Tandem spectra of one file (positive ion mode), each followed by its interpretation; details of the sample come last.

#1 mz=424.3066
371.258 100 C24H35O3+ (2 H2O + NH3 lost)
353.248 57 C24H33O2+ (H9NO3 lost)
335.236 25 C24H31O+ (H11NO4 lost)
372.263 15
354.251 11
229.159 10 C16H21O+ (C8H21NO4 lost)
295.205 9
81.071 8 C6H9+
93.071 8 C7H9+
107.086 7 C8H11+
Call: Likely 3-Dehydrocholic acid, CC(CCC(=O)O)C1CCC2C3C(O)CC4CC(=O)CCC4(C)C3CC(O)C12C or a close isomer (C24H38O5, [M+NH4]+). (p = 0.84). tR 263 s.
Possible structures for C24H38O5 [M+NH4]+ (probability): 0.37 3-Dehydrocholic acid, CC(CCC(=O)O)C1CCC2C3C(O)CC4CC(=O)CCC4(C)C3CC(O)C12C | 0.63 none of these

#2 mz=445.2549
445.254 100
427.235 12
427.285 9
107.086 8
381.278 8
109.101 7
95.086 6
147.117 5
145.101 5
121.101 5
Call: By mass alone: 147.117 C11H15+, 145.101 C11H13+, 121.101 C9H13+, 109.101 C8H13+, 107.086 C8H11+, 95.086 C7H11+. tR 270 s.

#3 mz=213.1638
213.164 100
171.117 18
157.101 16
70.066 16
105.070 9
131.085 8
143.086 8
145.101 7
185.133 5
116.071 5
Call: Precursor loses C2H4 to 185.133, C3H6 to 171.117, C4H8 to 157.101, C5H8 to 145.101. By mass alone: 171.117 C13H15+, 157.101 C12H13+, 145.101 C11H13+, 143.086 C11H11+, 131.085 C10H11+, 105.070 C8H9+. tR 262 s.

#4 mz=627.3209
150.091 100 C9H12NO+
275.176 65 C16H23N2O2+
293.185 35 C16H25N2O3+
210.058 25 C10H12NO2S+
166.069 20 C9H12NS+
168.048 20 C8H10NOS+
126.092 19 C7H12NO+
335.142 18 C17H23N2O3S+
168.102 17 C9H14NO2+
233.166 13 C14H21N2O+
Call: C33H47N4O6S+; most likely C33H46N4O6S as [M+H]+. No structure assigned. (p = 0.81). tR 278 s.

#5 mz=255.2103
255.211 100 precursor
159.117 16 C12H15+ (C7H12 lost)
173.133 11 C13H17+ (C6H10 lost)
232.122 9
145.101 9 C11H13+ (C8H14 lost)
199.148 8 C15H19+ (C4H8 lost)
223.117 8
107.086 7 C8H11+ (C11H16 lost)
95.086 6 C7H11+ (C12H16 lost)
221.111 6
Call: Best ion formula, uncertain: C19H27+. (p = 0.78). tR 266 s.

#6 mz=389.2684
353.247 100 C24H33O2+ (2 H2O lost)
389.268 88 precursor
371.258 81 C24H35O3+ (H2O lost)
335.237 60 C24H31O+ (3 H2O lost)
159.117 27 C12H15+
95.086 24 C7H11+
325.252 23 C23H33O+ (CH2O2 + H2O lost)
145.102 21 C11H13+
93.071 20 C7H9+
81.071 20 C6H9+
Call: Likely CC(CCC(=O)O)C1CCC2C3C(O)C(O)C4CC(O)CCC4(C)C3CC(O)C12C or a close isomer (C24H40O6, [M+H-2H2O]+). Likely class: Steroids and steroid derivatives. (p = 0.82). tR 278 s.
Possible structures (probability): 0.11 3beta,7alpha,12alpha-Trihydroxychol-5-en-24-oic Acid, CC(CCC(=O)O)C1CCC2C3C(O)C=C4CC(O)CCC4(C)C3CC(O)C12C as [M+H-H2O]+ | 0.05 CC(CCC(=O)O)C1CCC2C3C(O)C(O)C4CC(O)CCC4(C)C3CC(O)C12C as [M+H-2H2O]+ | 0.04 CC(CCC(=O)O)C1CCC2C3C(=O)C(O)C4CC(O)CCC4(C)C3CCC12C as [M+H-H2O]+ | 0.80 none of these

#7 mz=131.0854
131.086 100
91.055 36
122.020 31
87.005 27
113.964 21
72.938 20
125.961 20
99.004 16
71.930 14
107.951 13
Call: By mass alone: 91.055 C7H7+. Commonly read as 91.055 (benzyl or tropylium), though other structures fit. tR 284 s.

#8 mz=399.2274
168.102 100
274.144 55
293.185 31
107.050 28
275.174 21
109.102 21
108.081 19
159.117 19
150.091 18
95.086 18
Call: By mass alone: 159.117 C12H15+, 150.091 C9H12NO+, 109.102 C8H13+, 108.081 C7H10N+, 107.050 C7H7O+, 95.086 C7H11+. tR 275 s.

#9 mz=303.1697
180.102 100 C10H14NO2+ (C7H9NO lost)
303.170 37 precursor
124.076 27 C7H10NO+ (C10H13NO2 lost)
81.071 4 C6H9+
181.106 4
285.186 4
138.091 4
96.081 4
159.117 4
276.938 3
Call: Best ion formula, uncertain: C17H23N2O3+. (p = 0.53). tR 252 s.

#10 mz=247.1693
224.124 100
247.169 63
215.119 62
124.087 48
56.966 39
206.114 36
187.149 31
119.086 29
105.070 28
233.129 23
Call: The ion is C16H23O2+. tR 273 s.

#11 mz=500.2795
500.279 100 precursor
142.026 35 C7H5NNaO+
149.192 6
116.120 6
59.050 6 C3H7O+
436.284 6 C26H39NNaO3+ (CH4OS lost)
414.251 6
84.874 5
68.933 5
Call: C27H43NNaO4S+; most likely C27H43NO4S as [M+Na]+. No structure assigned. Another ion of the same compound would help confirm this. (p = 0.84). tR 279 s.

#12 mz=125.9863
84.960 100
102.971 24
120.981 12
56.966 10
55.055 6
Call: Likely calcium adduct ion: CaC3H4NO2+. (p = 0.65). tR 259 s.

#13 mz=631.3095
329.147 100
202.084 43
204.063 30
140.068 16 C5H11NNaO2+
325.153 16 C17H22N2NaO3+
132.042 14 C6H7NNaO+
180.102 13 C10H14NO2+
205.071 10
146.058 8 C7H9NNaO+
330.150 8
Call: Best ion formula, uncertain: C33H44N4NaO7+. (p = 0.51). tR 255 s.
Possible structures for C33H44N4O7 [M+Na]+ (probability): 0.25 CCC1=C(C)C(Cc2[nH]c(Cc3[nH]c(CC4NC(=O)C(C)=C4CCO)c(C)c3CCC(=O)O)c(CCC(=O)O)c2C)NC1=O | 0.75 none of these

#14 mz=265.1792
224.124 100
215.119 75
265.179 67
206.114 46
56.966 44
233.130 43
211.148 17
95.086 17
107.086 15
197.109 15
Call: Precursor loses 3 H2O to 211.148. By mass alone: 107.086 C8H11+, 95.086 C7H11+. tR 273 s.

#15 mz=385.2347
385.234 100 precursor
367.264 5
107.086 4 C8H11+
161.132 3 C12H17+
145.101 3 C11H13+
225.164 3 C17H21+ (C5H13NaO4 lost)
105.070 3 C8H9+
327.231 3
95.086 3 C7H11+
367.226 3 C22H32NaO3+ (H2O lost)
Call: Best ion formula, uncertain: C22H34NaO4+. (p = 0.66). tR 280 s.

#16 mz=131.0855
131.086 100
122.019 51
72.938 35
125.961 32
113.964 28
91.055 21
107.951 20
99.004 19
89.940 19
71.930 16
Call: By mass alone: 91.055 C7H7+. Commonly read as 91.055 (benzyl or tropylium), though other structures fit. tR 253 s.

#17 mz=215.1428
215.143 100 precursor
157.026 26
56.966 23
145.101 17 C11H13+ (C4H6O lost)
173.133 15 C13H17+ (C2H2O lost)
119.086 15 C9H11+ (C6H8O lost)
157.101 10 C12H13+ (C3H6O lost)
95.086 10 C7H11+ (C8H8O lost)
105.071 9 C8H9+ (C7H10O lost)
187.112 9 C13H15O+ (C2H4 lost)
Call: The ion is C15H19O+. (p = 0.94). tR 256 s.
Possible structures for C15H20O2 [M+H-H2O]+ (probability): 0.21 C=C1C(=O)OC2CC3(C)CCCC(=C)C3CC12 | 0.07 Frullanolide, C=C1C(=O)OC2C3=C(C)CCCC3(C)CCC12 | 0.72 none of these

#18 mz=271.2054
253.194 100
95.086 45 C7H11+ (C12H16O lost)
147.117 45 C11H15+ (C8H12O lost)
145.102 41 C11H13+ (C8H14O lost)
159.117 34 C12H15+ (C7H12O lost)
213.164 28 C16H21+ (C3H6O lost)
143.086 27 C11H11+ (C8H16O lost)
81.070 25 C6H9+ (C13H18O lost)
119.086 24 C9H11+ (C10H16O lost)
133.102 24 C10H13+ (C9H14O lost)
Call: The ion is C19H27O+. Likely class: Steroids and steroid derivatives. (p = 1.00). tR 278 s.

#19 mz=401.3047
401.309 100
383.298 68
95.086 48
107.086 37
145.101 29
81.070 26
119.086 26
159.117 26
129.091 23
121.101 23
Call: By mass alone: 159.117 C12H15+, 145.101 C11H13+, 129.091 C7H13O2+, 121.101 C9H13+, 119.086 C9H11+, 107.086 C8H11+, 95.086 C7H11+, 81.070 C6H9+. tR 260 s.

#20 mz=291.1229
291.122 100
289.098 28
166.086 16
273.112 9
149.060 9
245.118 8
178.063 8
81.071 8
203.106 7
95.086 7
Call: Likely metal adduct ion. (p = 0.51). tR 270 s.

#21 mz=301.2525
283.130 100
301.253 33 precursor
283.241 30
95.086 18 C7H11+
81.071 18 C6H9+
105.070 17 C8H9+ (C13H24O lost)
131.086 16 C10H11+ (C11H22O lost)
145.101 14 C11H13+ (C10H20O lost)
159.117 14 C12H15+ (C9H18O lost)
109.102 14 C8H13+ (C13H20O lost)
Call: The ion is C21H33O+. Likely class: Steroids and steroid derivatives. (p = 0.98). tR 271 s.
Possible structures for C21H32O [M+H]+ (probability): 0.10 CC12CCC3C(CCC4CC5(CC5)CCC43C)C1CCC2=O | 0.09 C=CC1CCC2C3CCC4CC(=O)CCC4(C)C3CCC12C | 0.08 Allylestrenol, C=CCC1(O)CCC2C3CCC4=CCCCC4C3CCC21C | 0.04 CC1CCC2(C)C(=CCC3C4CC(C)C(=O)C4(C)CCC32)C1 | 0.69 none of these

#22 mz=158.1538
158.154 100 precursor
102.092 40 C5H12NO+ (C4H8 lost)
57.071 9 C4H9+ (C5H11NO lost)
131.086 5
117.070 3
144.094 2
55.935 2
117.960 1
125.003 1
128.951 1
Call: C9H20NO+; most likely C9H19NO as [M+H]+. No structure assigned. A better scan would help confirm this. (p = 0.79). tR 277 s.

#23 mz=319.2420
319.243 100 precursor
209.133 34 C16H17+ (C8H14 lost)
223.148 14 C17H19+ (C7H12 lost)
159.117 13 C12H15+ (C12H16 lost)
95.086 12 C7H11+
263.180 11 C20H23+ (C4H8 lost)
109.102 10 C8H13+
81.070 9 C6H9+
211.148 9 C16H19+ (C8H12 lost)
237.164 8 C18H21+ (C6H10 lost)
Call: Best ion formula, uncertain: C24H31+. A better scan would help confirm this. (p = 0.75). tR 264 s.

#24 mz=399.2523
399.253 100 precursor
381.240 46
363.231 29 C25H31O2+ (2 H2O lost)
273.148 29 C17H21O3+ (C8H14O lost)
107.086 26 C8H11+
81.070 20 C6H9+
145.102 19 C11H13+
353.247 19 C24H33O2+ (CH2O2 lost)
171.117 14 C13H15+
95.086 13 C7H11+
Call: The ion is C25H35O4+. (p = 1.00). tR 250 s.

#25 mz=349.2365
349.238 100 precursor
147.117 51 C11H15+
331.228 44 C21H31O3+ (H2O lost)
105.070 33 C8H9+
313.216 30 C21H29O2+ (2 H2O lost)
107.086 25 C8H11+
295.206 25 C21H27O+ (3 H2O lost)
81.071 23 C6H9+
95.086 21 C7H11+
159.117 21 C12H15+ (C9H18O4 lost)
Call: Tentatively Alfadolone, CC12CC(=O)C3C(CCC4CC(O)CCC43C)C1CCC2C(=O)CO or a related isomer (C21H32O4, [M+H]+). (p = 0.68). tR 255 s.
Possible structures for C21H32O4 [M+H]+ (probability): 0.23 Alfadolone, CC12CC(=O)C3C(CCC4CC(O)CCC43C)C1CCC2C(=O)CO | 0.20 CC(=O)C1(O)CCC2C3CCC4CC(O)CCC4(C)C3C(=O)CC21C | 0.07 CC(=O)C1CCC2C3CCC4CC(O)C(O)CC4(C)C3C(=O)CC12C | 0.50 none of these

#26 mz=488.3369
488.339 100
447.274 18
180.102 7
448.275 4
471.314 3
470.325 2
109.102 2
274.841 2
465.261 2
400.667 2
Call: Best ion formula, uncertain: C29H46NO5+. A better scan would help confirm this. tR 258 s.

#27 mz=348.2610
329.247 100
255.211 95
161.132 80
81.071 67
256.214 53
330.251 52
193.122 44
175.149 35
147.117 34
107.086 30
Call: Precursor loses H2O to 330.251. By mass alone: 147.117 C11H15+, 107.086 C8H11+, 81.071 C6H9+. tR 274 s.

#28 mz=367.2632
351.231 100 C24H31O2+ (CH4 lost)
175.112 89 C12H15O+ (C13H20O lost)
173.096 75 C12H13O+ (C13H22O lost)
227.143 47 C16H19O+ (C9H16O lost)
81.071 46 C6H9+
95.086 41 C7H11+
159.117 39 C12H15+
105.070 38 C8H9+
333.222 36 C24H29O+ (CH6O lost)
147.117 33 C11H15+
Call: Best ion formula, uncertain: C25H35O2+. (p = 0.78). tR 288 s.
Possible structures for C25H38O4 [M+H-2H2O]+ (probability): 0.10 Methyl 3,6-dioxo-5beta-cholan-24-oate, COC(=O)CCC(C)C1CCC2C3CC(=O)C4CC(=O)CCC4(C)C3CCC12C | 0.90 none of these

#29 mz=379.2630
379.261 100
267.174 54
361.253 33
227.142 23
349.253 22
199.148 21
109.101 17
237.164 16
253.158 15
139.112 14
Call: Precursor loses H2O to 361.253, CH2O to 349.253. By mass alone: 139.112 C9H15O+, 109.101 C8H13+. tR 276 s.

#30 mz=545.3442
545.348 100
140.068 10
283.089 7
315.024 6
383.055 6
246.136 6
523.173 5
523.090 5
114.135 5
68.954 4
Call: The ion is C30H50NaO7+. A better scan would help confirm this. tR 257 s.

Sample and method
Source: Rattus norvegicus
Mass spectrometer: Q Exactive
Study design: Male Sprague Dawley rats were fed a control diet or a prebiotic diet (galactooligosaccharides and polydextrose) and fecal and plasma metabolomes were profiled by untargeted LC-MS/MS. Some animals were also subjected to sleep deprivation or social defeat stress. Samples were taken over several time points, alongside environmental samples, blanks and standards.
Sample: strain: Sprague Dawley; treatment: control diet; sleep: ad libitum; time: time point 3; material: feces; method: C18 reverse phase, positive mode, Q Exactive; extract: methanol-water methanol-water (1:1); latitude and longitude as deposited: 42.06 N, 87.67 W
Data set: ONR Primary - Stool and Plasma
